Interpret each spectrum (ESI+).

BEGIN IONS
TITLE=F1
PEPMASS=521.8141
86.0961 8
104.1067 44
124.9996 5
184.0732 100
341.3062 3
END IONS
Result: By mass alone: 104.1067 C5H14NO+, 86.0961 C5H12N+. Elutes at 838 s.

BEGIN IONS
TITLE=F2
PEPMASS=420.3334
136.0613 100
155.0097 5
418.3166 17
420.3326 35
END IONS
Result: Best ion formula, uncertain: C23H42N5O2+. Another ion of the same compound would help confirm this. Elutes at 891 s.
Assigned peaks: m/z 136.0613 C5H6N5+; m/z 420.3326 precursor

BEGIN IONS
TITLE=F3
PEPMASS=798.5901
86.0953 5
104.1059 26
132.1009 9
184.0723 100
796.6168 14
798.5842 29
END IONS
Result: By mass alone: 104.1059 C5H14NO+, 86.0953 C5H12N+. Elutes at 1237 s.

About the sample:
Organism: Orbicella faveolata
Mass spectrometer: impact II
Preparation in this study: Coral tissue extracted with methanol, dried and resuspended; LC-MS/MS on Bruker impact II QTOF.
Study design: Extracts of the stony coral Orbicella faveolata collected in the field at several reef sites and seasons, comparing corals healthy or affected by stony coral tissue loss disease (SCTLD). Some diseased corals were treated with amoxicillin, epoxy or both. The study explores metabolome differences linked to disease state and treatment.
Setting: Looe
Time: Fall
Health: healthy (SCTLD absent)
Material: coral tissue extract
Dataset: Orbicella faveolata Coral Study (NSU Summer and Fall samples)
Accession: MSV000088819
